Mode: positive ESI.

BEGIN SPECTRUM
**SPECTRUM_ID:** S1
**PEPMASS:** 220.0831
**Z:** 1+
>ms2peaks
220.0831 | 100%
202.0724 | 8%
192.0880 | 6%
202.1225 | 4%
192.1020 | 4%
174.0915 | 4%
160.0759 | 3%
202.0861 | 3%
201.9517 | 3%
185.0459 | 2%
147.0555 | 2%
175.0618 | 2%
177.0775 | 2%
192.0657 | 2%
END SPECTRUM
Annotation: C9H10N5O2+; most likely C9H9N5O2 as [M+H]+. No structure assigned. Eluted at 5.0 min.

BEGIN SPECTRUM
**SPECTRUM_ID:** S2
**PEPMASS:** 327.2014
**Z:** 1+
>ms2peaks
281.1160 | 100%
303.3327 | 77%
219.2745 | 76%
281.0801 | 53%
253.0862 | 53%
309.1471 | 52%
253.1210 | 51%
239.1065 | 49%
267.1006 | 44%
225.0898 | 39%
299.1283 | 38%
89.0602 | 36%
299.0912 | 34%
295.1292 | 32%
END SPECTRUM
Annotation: Low-mass fragments fit 89.0602 C4H9O2+. Eluted at 5.0 min.

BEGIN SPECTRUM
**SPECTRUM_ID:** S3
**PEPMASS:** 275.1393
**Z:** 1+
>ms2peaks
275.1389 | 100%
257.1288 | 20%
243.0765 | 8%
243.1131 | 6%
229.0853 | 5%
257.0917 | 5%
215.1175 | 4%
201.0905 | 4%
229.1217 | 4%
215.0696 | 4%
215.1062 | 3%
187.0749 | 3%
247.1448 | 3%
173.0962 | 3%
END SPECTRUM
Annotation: Ion formula probably C15H19N2O3+. Eluted at 5.0 min.

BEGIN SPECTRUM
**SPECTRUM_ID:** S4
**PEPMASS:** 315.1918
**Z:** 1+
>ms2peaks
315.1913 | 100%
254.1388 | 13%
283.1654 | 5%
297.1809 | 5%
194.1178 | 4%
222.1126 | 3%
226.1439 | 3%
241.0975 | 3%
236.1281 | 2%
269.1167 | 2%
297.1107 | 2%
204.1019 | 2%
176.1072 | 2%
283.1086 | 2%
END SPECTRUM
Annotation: Ion formula probably C15H27N2O5+. (p = 0.67). Eluted at 4.9 min.
Peaks:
315.1913 = C15H27N2O5+ precursor
297.1809 = C15H25N2O4+
283.1654 = C14H23N2O4+
254.1388 = C13H20NO4+
236.1281 = C13H18NO3+
226.1439 = C12H20NO3+
222.1126 = C12H16NO3+
204.1019 = C12H14NO2+
194.1178 = C11H16NO2+

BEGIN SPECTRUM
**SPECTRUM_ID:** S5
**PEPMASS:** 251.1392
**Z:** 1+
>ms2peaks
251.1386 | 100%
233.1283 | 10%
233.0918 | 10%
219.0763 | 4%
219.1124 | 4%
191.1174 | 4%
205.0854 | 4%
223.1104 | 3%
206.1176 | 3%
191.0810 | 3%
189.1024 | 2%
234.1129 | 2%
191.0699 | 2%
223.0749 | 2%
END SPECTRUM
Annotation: Ion formula probably C13H19N2O3+. Eluted at 4.7 min.

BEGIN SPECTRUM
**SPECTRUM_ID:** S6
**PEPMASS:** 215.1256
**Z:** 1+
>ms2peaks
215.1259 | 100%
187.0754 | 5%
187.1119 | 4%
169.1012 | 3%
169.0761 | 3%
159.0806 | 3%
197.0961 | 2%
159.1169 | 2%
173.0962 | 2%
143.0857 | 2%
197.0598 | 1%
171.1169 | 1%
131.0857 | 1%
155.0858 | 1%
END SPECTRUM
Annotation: No annotation. Eluted at 5.1 min.

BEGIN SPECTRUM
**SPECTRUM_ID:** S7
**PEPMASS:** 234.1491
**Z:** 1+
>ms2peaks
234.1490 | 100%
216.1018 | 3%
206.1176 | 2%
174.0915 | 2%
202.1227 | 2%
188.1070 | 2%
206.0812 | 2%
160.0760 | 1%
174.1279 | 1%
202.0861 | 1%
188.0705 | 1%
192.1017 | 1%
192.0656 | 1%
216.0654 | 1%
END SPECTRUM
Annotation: Composition C14H20NO2+; not identified further. (p = 0.95). Eluted at 4.9 min.
Peaks:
234.1490 = C14H20NO2+ precursor
206.1176 = C12H16NO2+
202.1227 = C13H16NO+
192.1017 = C11H14NO2+
188.1070 = C12H14NO+
174.1279 = C12H16N+
174.0915 = C11H12NO+
160.0760 = C10H10NO+

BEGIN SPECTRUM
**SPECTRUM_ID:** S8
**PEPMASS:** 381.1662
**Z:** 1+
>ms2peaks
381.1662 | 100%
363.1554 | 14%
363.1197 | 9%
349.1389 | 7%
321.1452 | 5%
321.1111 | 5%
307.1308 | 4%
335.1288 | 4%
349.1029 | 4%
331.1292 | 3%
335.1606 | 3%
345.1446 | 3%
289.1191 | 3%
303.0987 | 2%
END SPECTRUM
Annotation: Mass differences fit CH2O2 to 335.1606, C2H4O2 to 321.1452. Eluted at 5.0 min.

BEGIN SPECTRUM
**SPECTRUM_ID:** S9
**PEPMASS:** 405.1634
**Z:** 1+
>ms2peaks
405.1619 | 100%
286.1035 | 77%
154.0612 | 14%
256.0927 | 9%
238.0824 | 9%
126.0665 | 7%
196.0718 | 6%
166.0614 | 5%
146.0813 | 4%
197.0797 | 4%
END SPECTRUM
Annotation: Low-mass fragments fit 154.0612 C6H8N3O2+, 146.0813 C6H12NO3+, 126.0665 C5H8N3O+. Formula candidates: C16H21N8O5+ (94% of fragment height). Eluted at 4.8 min.

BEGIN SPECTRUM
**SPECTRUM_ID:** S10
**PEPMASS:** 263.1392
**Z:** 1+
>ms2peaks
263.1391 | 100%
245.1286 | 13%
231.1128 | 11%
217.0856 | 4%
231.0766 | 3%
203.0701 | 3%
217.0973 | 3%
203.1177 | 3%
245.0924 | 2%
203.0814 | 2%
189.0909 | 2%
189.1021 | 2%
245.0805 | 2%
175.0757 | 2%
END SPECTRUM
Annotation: C14H19N2O3+; most likely C14H18N2O3 as [M+H]+. No structure assigned. (p = 0.73). Eluted at 4.8 min.
Peaks:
263.1391 = C14H19N2O3+ precursor
245.1286 = C14H17N2O2+
231.1128 = C13H15N2O2+
217.0973 = C12H13N2O2+
203.1177 = C12H15N2O+
203.0814 = C11H11N2O2+
203.0701 = C12H11O3+
189.1021 = C11H13N2O+
189.0909 = C12H13O2+
175.0757 = C11H11O2+

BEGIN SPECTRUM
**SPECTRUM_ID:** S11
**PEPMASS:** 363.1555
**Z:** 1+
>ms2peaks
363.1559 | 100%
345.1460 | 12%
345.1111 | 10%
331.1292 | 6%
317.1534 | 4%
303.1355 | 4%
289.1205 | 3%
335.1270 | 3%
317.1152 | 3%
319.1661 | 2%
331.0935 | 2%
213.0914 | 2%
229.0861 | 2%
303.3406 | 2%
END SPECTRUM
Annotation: C18H23N2O6+; most likely C18H22N2O6 as [M+H]+. No structure assigned. A better scan would help confirm this. (p = 0.88). Eluted at 5.1 min.
Peaks:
363.1559 = C18H23N2O6+ precursor
345.1460 = C18H21N2O5+
331.1292 = C17H19N2O5+
319.1661 = C17H23N2O4+
317.1152 = C16H17N2O5+
303.1355 = C16H19N2O4+
229.0861 = C14H13O3+
213.0914 = C14H13O2+

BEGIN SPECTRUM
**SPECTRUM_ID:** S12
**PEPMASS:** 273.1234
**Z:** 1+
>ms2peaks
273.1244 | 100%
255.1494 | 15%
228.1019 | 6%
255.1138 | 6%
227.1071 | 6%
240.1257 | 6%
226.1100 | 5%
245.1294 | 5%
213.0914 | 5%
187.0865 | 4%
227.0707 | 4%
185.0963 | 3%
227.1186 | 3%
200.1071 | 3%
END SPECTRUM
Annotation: C15H17N2O3+; most likely C15H16N2O3 as [M+H]+. No structure assigned. (p = 0.77). Eluted at 5.0 min.
Peaks:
273.1244 = C15H17N2O3+ precursor
255.1138 = C15H15N2O2+
245.1294 = C14H17N2O2+
228.1019 = C14H14NO2+
227.1186 = C14H15N2O+
227.0707 = C14H11O3+
226.1100 = C14H14N2O+•
213.0914 = C14H13O2+
200.1071 = C13H14NO+
187.0865 = C11H11N2O+
185.0963 = C13H13O+

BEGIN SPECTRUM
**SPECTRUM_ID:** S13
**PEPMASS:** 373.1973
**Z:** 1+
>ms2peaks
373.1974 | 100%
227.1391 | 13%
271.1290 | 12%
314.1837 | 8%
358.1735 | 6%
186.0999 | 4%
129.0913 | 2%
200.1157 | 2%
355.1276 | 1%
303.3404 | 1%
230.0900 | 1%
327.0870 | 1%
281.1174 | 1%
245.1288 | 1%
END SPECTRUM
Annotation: Mass differences fit C6H10O4 to 227.1391. Low-mass fragments fit 129.0913 C7H13O2+. Formula candidates: C17H29N2O7+ (80% of fragment height). Eluted at 4.8 min.

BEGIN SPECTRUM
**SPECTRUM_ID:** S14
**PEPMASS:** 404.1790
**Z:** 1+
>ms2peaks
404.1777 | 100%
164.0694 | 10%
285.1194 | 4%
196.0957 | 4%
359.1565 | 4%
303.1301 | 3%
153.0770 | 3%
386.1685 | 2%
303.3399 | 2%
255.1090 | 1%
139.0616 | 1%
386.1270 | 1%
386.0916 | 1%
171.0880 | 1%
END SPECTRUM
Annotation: Mass differences fit H2O to 386.1685. Low-mass fragments fit 171.0880 C6H11N4O2+, 139.0616 C5H7N4O+. Formula candidates: C15H26N5O8+ (74% of fragment height); C18H27N3NaO6+ (59% of fragment height). Eluted at 4.9 min.

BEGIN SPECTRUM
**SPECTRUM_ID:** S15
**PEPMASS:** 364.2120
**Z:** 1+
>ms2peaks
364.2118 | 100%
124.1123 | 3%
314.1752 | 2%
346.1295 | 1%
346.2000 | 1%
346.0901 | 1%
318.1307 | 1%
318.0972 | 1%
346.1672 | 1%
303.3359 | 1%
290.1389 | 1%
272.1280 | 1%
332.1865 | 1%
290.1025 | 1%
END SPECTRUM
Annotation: Ion formula probably C20H30NO5+. Eluted at 4.9 min.

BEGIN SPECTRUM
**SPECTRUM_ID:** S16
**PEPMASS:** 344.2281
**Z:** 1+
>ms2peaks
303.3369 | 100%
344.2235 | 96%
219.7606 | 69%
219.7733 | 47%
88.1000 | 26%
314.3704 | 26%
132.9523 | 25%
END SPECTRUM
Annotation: Ion formula probably C14H34NO8+. Another ion of the same compound would help confirm this. Eluted at 5.1 min.

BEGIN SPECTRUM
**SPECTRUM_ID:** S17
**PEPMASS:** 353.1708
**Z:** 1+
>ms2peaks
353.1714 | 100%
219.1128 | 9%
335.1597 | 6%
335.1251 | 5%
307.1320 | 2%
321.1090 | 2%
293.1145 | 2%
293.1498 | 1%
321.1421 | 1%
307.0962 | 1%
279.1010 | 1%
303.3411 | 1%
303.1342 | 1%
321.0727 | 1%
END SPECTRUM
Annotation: Ion formula probably C17H25N2O6+. Another ion of the same compound would help confirm this. Eluted at 4.9 min.

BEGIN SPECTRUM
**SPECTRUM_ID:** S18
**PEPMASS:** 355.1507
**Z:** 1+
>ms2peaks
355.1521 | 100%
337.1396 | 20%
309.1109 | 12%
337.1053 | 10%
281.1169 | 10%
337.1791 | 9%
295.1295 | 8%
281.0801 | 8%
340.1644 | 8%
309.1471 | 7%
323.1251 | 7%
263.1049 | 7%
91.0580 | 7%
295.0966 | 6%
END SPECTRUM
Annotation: Ion formula probably C16H23N2O7+. Another ion of the same compound would help confirm this. Eluted at 5.1 min.

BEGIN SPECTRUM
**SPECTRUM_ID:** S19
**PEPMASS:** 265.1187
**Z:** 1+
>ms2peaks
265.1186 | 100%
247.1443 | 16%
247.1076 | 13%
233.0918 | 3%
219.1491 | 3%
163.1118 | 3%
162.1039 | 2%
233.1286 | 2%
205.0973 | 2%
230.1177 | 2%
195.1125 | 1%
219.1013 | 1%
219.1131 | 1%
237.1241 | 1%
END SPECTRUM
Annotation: Ion formula probably C13H17N2O4+. Eluted at 4.8 min.

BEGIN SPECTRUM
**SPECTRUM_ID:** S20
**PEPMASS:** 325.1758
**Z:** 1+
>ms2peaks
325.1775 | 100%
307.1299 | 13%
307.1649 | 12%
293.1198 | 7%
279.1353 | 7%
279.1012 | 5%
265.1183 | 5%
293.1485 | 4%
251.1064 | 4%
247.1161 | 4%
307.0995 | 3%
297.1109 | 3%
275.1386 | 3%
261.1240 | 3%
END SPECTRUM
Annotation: Ion formula probably C16H25N2O5+. A better scan would help confirm this. Eluted at 4.9 min.

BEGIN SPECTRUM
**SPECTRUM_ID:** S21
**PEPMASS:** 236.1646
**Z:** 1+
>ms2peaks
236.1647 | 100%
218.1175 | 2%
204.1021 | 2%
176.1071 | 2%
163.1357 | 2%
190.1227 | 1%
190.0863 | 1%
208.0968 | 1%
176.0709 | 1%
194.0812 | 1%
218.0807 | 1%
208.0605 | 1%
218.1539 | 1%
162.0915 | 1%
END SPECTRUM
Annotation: C14H22NO2+; most likely C14H21NO2 as [M+H]+. No structure assigned. Eluted at 5.0 min.

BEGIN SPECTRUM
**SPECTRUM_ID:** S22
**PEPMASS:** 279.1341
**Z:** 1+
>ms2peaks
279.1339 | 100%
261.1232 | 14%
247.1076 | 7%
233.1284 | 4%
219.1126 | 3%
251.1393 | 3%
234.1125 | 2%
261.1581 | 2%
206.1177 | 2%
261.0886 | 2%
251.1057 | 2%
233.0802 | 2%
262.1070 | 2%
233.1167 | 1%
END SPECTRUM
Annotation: Ion formula probably C14H19N2O4+. Eluted at 4.9 min.

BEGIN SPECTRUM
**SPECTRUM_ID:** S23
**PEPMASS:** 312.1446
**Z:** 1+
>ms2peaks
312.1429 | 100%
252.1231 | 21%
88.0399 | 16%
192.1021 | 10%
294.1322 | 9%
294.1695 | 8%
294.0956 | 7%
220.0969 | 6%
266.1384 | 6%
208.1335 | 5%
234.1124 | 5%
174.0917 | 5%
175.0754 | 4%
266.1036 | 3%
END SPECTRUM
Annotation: Mass differences fit C2H6O to 266.1036, C2H4O2 to 252.1231. Formula candidates: C15H22NO6+ (51% of fragment height). The first would be C15H21NO6 as [M+H]+. Assuming C15H22NO6+: main product ions: 266.1036 C13H16NO5+, 252.1231 C13H18NO4+, 234.1124 C13H16NO3+, 220.0969 C12H14NO3+, 208.1335 C12H18NO2+, 192.1021 C11H14NO2+, 175.0754 C11H11O2+, 174.0917 C11H12NO+, 88.0399 C3H6NO2+. Eluted at 4.8 min.

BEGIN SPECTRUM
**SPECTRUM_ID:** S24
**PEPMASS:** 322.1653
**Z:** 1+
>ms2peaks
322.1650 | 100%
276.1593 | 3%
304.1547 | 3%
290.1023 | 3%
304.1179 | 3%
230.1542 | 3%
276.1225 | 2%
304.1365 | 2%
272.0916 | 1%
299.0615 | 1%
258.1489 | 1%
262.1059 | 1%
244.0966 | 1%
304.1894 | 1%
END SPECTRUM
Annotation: Ion formula probably C17H24NO5+. Another ion of the same compound would help confirm this. Eluted at 5.0 min.

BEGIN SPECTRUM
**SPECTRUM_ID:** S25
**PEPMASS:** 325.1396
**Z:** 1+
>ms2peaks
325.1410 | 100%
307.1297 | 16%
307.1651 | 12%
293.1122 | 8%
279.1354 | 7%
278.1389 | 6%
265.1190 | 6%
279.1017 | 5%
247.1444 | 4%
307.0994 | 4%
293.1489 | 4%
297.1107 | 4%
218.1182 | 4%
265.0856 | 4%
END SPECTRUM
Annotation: C15H21N2O6+; most likely C15H20N2O6 as [M+H]+. No structure assigned. (p = 0.76). Eluted at 4.9 min.
Peaks:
325.1410 = C15H21N2O6+ precursor
307.1297 = C15H19N2O5+
279.1354 = C14H19N2O4+
265.1190 = C13H17N2O4+
247.1444 = C14H19N2O2+
218.1182 = C13H16NO2+

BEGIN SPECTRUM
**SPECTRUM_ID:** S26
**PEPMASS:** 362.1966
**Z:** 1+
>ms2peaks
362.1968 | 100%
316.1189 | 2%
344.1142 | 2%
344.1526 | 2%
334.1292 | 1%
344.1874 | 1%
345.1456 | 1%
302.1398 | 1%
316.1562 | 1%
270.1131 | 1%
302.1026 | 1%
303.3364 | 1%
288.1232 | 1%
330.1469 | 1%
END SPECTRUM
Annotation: Ion formula probably C20H28NO5+. Eluted at 4.8 min.

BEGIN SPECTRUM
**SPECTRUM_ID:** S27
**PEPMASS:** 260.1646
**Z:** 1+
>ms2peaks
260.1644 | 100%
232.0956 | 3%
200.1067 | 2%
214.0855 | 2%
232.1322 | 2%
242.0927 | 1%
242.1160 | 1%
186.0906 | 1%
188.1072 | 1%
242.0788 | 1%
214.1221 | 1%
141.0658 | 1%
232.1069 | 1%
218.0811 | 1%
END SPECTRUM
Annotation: Ion formula probably C16H22NO2+. Eluted at 4.7 min.

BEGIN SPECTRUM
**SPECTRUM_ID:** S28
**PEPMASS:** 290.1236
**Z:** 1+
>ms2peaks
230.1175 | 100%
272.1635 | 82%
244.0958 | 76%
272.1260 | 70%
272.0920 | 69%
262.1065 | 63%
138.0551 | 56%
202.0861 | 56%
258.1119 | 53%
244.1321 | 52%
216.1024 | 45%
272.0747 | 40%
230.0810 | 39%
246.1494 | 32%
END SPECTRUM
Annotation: Low-mass fragments fit 138.0551 C7H8NO2+. Eluted at 4.7 min.

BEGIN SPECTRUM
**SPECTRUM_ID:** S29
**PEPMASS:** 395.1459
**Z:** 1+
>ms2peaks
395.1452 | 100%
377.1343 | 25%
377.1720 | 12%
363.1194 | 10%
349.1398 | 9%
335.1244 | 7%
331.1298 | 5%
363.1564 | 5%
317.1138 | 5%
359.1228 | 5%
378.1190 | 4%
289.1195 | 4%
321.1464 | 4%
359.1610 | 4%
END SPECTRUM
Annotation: Mass differences fit CH2O2 + H2O to 331.1298, C2H2O3 to 321.1464. Eluted at 4.8 min.

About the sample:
Listed for the study as a whole: Synechococcus, environmental samples
Acquired on: Orbitrap QExactive HF
Preparation in this study: Solid-phase extracted DOM and algal extracts, reversed-phase LC, Orbitrap Q Exactive HF, positive mode MS2.
Material: marine DOM
Study: DOM Interlab-LCMS 2021 - lab15
